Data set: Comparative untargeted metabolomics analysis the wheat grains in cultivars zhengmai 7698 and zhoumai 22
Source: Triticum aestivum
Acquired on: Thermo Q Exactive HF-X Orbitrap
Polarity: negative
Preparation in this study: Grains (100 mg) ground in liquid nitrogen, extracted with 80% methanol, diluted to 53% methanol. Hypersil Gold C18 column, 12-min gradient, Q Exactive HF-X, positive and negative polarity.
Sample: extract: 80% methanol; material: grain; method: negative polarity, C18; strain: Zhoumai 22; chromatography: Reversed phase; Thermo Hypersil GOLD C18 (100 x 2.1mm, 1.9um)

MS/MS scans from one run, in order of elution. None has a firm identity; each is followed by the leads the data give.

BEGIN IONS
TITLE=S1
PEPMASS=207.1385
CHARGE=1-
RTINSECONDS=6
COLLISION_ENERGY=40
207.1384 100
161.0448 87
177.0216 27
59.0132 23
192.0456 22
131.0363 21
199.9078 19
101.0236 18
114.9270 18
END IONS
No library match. Formula: undetermined. The spectrum may be mixed.

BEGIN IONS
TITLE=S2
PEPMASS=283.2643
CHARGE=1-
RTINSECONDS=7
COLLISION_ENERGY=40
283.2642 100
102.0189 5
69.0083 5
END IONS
Ion formula probably C18H35O2-. A better scan would help confirm this.

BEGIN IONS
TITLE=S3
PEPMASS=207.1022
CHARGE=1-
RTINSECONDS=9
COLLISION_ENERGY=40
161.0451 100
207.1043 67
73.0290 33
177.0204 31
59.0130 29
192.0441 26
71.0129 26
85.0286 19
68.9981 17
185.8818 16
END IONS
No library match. Formula: undetermined. The spectrum may be mixed.

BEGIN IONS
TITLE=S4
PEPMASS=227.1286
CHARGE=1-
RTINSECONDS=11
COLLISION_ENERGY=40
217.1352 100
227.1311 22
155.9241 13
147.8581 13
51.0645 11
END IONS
Ion formula probably C12H19O4-. The spectrum may be mixed.

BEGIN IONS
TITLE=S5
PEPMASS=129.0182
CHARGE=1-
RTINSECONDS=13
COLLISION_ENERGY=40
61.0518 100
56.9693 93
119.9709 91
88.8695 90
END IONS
Likely inorganic or metal-containing ion. (p = 0.65)

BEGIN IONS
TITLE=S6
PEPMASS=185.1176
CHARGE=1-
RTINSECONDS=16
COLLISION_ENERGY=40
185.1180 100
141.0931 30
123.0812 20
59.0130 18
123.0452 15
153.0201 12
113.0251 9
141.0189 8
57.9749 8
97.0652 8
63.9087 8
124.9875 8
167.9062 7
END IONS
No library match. Formula: undetermined. The spectrum may be mixed.

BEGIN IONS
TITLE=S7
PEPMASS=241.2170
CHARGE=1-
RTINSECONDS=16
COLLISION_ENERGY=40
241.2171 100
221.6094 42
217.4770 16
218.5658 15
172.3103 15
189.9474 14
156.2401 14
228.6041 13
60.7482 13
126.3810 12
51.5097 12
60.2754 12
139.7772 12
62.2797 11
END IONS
Ion formula probably C15H29O2-. A better scan would help confirm this. Some main peaks are unassigned, so the spectrum may be mixed. The spectrum may be mixed.

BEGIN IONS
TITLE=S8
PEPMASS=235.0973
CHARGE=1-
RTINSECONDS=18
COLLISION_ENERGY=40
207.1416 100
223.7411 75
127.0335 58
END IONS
Ion formula probably C13H15O4-. The spectrum may be mixed.

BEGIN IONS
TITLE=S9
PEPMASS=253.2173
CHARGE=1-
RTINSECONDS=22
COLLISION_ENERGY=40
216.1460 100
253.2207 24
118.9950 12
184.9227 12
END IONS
The ion is C16H29O2-. Some main peaks are unassigned, so the spectrum may be mixed. The spectrum may be mixed.

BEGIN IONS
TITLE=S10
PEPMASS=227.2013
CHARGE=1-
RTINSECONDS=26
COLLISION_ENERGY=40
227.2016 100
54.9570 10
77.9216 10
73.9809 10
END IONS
Ion formula probably C14H27O2-. The spectrum may be mixed.

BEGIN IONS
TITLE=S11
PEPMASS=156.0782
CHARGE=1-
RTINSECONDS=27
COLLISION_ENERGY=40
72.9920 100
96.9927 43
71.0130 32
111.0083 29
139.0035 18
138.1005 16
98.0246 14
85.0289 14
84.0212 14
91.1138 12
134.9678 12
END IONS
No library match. Formula: undetermined. The spectrum may be mixed.

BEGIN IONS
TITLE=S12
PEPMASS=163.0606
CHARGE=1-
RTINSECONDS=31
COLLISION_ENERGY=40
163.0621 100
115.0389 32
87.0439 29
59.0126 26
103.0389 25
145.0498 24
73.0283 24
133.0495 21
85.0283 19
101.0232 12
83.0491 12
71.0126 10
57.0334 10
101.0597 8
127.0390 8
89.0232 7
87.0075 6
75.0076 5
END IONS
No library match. Formula: undetermined. Neutral losses: H2O to 145.0498, CH2O to 133.0495, 2 H2O to 127.0390, C2H4O2 to 103.0389.

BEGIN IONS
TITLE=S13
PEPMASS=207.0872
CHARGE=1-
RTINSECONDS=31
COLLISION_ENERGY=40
207.0864 100 C8H15O6- precursor
73.0283 71 C3H5O2-
161.0449 58 C6H9O5- (loss of C2H6O)
59.0127 45 C2H3O2-
87.0440 43 C4H7O2-
101.0596 31 C5H9O2-
189.0761 26 C8H13O5- (loss of H2O)
85.0283 18 C4H5O2-
117.0546 18 C5H9O3- (loss of C3H6O3)
97.0647 17 C6H9O-
159.0658 17 C7H11O4- (loss of CH4O2)
162.9820 16
147.0656 15 C6H11O4- (loss of C2H4O2)
71.0128 14 C3H3O2-
83.0491 13 C5H7O-
189.1122 12
99.0441 12 C5H7O2-
89.0233 12 C3H5O3-
END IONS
Ion formula probably C8H15O6-. This ion alone may not settle the call. (p = 0.75) The spectrum may be mixed.

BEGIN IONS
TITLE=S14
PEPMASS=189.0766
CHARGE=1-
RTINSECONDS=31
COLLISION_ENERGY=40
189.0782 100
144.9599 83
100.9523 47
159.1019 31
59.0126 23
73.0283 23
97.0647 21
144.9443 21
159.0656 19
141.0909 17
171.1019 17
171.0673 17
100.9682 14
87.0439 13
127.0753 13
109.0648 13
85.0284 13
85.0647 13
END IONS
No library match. Formula: undetermined. The spectrum may be mixed.

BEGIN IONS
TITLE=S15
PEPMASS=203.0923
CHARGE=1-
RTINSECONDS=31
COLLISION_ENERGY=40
203.0913 100 C9H15O5- precursor
158.9741 30
73.0283 16 C3H5O2-
59.0126 15 C2H3O2-
185.0832 13
87.0440 12 C4H7O2-
173.0808 11 C8H13O4- (loss of CH2O)
99.0441 10 C5H7O2-
111.0803 9 C7H11O- (loss of C2H4O4)
85.0284 9 C4H5O2-
97.0647 8 C6H9O-
57.0333 8 C3H5O-
173.1175 8
72.9919 8 C2HO3-
135.0289 8 C4H7O5- (loss of C5H8)
111.0443 7 C6H7O2- (loss of C3H8O3)
83.0490 7 C5H7O-
159.1020 7 C8H15O3- (loss of CO2)
END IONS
Ion formula probably C9H15O5-. This ion alone may not settle the call. (p = 0.77)

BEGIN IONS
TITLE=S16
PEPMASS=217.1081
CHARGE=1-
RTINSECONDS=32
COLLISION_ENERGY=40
217.1069 100 C10H17O5- precursor
146.9602 22
172.9899 20
73.0284 16 C3H5O2-
118.9654 16
59.0126 15 C2H3O2-
113.0597 12 C6H9O2-
149.0446 12 C5H9O5- (loss of C5H8)
125.0612 12
85.0292 11 C4H5O2-
87.0447 11 C4H7O2-
199.0996 10
87.0083 10 C3H3O3-
174.9578 10
99.0447 9 C5H7O2-
71.0131 9 C3H3O2-
187.0992 9
172.8645 8
END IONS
Ion formula probably C10H17O5-. (p = 0.86) The spectrum may be mixed.

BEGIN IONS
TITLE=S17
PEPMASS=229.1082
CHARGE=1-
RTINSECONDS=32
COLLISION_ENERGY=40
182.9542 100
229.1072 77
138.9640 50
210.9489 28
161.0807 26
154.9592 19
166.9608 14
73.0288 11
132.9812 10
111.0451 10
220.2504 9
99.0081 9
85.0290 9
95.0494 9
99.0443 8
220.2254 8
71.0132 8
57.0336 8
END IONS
Ion formula probably C11H17O5-. Some main peaks are unassigned, so the spectrum may be mixed. The spectrum may be mixed.

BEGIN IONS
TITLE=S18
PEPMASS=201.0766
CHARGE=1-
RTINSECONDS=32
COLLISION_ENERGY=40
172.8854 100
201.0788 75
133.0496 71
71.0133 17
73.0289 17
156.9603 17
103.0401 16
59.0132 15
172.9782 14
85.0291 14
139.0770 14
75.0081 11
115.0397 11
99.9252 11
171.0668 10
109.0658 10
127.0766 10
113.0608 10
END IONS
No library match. Formula: undetermined. The spectrum may be mixed.

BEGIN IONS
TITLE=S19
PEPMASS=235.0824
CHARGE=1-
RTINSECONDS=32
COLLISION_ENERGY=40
188.9707 100
166.9236 53
59.0126 52 C2H3O2-
105.0181 51 C3H5O4-
73.0282 45 C3H5O2-
118.9661 41
138.9295 37
87.0446 32 C4H7O2-
175.0986 23
217.1096 23
235.0802 22 C9H15O7- precursor
205.1088 20
101.0601 20 C5H9O2-
75.0080 19 C2H3O3-
85.0288 19 C4H5O2-
145.0867 18 C7H13O3- (loss of C2H2O4)
113.0606 18 C6H9O2-
146.9610 18
END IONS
Ion formula probably C9H15O7-. (p = 0.69) The spectrum may be mixed.

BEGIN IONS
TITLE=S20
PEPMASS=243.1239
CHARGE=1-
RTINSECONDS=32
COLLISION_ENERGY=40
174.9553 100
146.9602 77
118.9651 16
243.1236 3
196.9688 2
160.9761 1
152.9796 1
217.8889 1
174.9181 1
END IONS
Ion formula probably C12H19O5-. This ion alone may not settle the call. Some main peaks are unassigned, so the spectrum may be mixed. The spectrum may be mixed.

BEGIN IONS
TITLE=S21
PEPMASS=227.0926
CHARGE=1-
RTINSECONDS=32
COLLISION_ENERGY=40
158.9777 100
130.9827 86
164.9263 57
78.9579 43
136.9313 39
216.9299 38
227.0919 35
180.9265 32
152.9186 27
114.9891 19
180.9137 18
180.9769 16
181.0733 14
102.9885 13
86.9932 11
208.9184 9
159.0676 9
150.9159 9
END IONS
Ion formula probably C11H15O5-. Some main peaks are unassigned, so the spectrum may be mixed. The spectrum may be mixed.

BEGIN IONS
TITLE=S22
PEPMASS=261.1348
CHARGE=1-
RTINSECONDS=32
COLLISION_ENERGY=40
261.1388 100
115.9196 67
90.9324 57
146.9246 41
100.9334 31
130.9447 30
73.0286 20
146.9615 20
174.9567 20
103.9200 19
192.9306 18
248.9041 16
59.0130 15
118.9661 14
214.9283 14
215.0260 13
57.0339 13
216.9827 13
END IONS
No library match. Formula: undetermined. The spectrum may be mixed.

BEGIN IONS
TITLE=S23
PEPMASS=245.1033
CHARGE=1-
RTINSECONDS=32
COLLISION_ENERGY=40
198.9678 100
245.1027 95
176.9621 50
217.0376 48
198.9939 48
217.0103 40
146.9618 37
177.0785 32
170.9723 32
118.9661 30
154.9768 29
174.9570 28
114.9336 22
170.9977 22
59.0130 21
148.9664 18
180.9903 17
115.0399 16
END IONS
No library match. Formula: undetermined. The spectrum may be mixed.

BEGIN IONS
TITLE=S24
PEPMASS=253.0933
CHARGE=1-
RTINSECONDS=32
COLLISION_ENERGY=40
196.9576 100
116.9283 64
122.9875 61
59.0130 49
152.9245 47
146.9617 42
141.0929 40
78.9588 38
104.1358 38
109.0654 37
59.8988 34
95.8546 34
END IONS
Ion formula probably C9H17O8-. This ion alone may not settle the call. Some main peaks are unassigned, so the spectrum may be mixed. The spectrum may be mixed.

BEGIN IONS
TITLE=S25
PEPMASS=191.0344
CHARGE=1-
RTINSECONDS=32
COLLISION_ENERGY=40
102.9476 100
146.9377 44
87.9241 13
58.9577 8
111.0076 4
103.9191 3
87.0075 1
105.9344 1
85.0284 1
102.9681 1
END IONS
Likely inorganic or metal-containing ion. (p = 0.80) The spectrum may be mixed.
